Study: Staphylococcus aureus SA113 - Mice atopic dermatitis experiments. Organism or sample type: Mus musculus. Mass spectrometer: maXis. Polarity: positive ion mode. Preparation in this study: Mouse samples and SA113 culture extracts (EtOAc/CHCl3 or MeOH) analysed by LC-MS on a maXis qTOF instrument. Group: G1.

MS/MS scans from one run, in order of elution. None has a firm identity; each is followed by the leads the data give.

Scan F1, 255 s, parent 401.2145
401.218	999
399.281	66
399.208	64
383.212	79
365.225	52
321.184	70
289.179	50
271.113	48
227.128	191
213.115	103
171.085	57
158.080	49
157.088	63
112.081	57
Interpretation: Composition C20H33O8+; not identified further. This ion alone may not settle the call.

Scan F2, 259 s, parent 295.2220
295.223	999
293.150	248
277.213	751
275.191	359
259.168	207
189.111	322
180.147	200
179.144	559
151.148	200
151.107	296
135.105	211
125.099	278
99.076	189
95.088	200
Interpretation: Mass differences fit H2O to 277.213.

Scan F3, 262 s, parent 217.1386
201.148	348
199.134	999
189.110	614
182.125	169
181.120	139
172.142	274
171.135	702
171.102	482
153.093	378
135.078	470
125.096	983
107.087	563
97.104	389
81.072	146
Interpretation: Mass differences fit C2H4 to 189.110, 2 H2O to 181.120, CH2O2 to 171.135.

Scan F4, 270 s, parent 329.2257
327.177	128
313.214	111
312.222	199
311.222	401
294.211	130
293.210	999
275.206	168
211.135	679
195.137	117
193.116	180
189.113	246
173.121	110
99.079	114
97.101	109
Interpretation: Mass differences fit 2 H2O to 293.210. Fragments with one fitting formula: 97.101 C7H13+.

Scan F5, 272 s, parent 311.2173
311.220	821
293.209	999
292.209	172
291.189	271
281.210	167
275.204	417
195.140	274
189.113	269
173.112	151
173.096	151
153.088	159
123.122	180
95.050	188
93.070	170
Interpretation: Mass differences fit H2O to 293.209, CH2O to 281.210. Fragments with one fitting formula: 93.070 C7H9+.

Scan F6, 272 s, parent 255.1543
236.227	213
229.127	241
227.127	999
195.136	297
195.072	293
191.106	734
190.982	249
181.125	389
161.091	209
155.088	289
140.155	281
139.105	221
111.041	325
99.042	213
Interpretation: Mass differences fit C2H4 to 227.127, C2H4O2 to 195.136.

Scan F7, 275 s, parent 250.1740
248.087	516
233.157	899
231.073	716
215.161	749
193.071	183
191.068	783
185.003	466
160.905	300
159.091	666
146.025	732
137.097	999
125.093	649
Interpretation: Composition C13H25NNaO2+; not identified further. This ion alone may not settle the call.

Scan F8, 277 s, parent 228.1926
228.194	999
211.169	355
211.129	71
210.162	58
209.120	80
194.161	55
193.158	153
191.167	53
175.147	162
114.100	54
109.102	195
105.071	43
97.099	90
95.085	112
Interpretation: [M+H]+ of C13H25NO2; a weak lead is 1-(heptan-2-ylamino)cyclopentane-1-carboxylic acid, CCCCCC(C)NC1(C(=O)O)CCCC1 or something close to it. Estimated probability 0.58.
Peak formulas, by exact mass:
95.085 = C7H11+
105.071 = C8H9+
109.102 = C8H13+
175.147 = C13H19+ (loss of 2 H2O + NH3)
193.158 = C13H21O+ (loss of H2O + NH3)
211.169 = C13H23O2+ (loss of NH3)
228.194 = precursor
Candidates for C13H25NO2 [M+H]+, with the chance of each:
1-(heptan-2-ylamino)cyclopentane-1-carboxylic acid, CCCCCC(C)NC1(C(=O)O)CCCC1 43%
not listed 57%

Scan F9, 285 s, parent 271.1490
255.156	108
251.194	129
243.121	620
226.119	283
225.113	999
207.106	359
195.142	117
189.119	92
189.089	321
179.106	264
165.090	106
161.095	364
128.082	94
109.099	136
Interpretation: Mass differences fit C2H4 to 243.121, C6H10O5 to 109.099.

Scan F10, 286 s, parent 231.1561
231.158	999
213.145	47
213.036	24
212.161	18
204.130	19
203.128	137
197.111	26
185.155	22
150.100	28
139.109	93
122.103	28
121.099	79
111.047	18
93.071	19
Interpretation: Mass differences fit C2H4 to 203.128.

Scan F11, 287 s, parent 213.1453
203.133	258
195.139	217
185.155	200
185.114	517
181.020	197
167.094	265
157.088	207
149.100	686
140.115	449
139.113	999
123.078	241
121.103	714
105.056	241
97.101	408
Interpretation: Ion formula probably C12H21O3+. Much of the strong signal is not assigned to this ion.

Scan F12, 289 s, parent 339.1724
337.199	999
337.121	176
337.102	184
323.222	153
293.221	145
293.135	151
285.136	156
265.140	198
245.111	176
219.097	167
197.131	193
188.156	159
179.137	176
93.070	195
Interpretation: Mass differences fit C2H6O to 293.135.

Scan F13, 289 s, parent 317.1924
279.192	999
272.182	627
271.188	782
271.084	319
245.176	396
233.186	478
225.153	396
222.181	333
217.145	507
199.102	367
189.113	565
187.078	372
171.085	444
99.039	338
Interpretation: Mass differences fit CH2O2 to 271.188.

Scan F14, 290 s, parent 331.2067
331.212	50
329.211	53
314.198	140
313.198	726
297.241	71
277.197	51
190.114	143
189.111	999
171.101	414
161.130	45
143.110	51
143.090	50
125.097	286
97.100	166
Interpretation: Mass differences fit H2O to 313.198.

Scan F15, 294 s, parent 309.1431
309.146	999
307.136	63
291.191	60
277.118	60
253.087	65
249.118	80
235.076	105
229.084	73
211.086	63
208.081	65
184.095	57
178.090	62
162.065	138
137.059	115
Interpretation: Mass differences fit CH4O to 277.118.
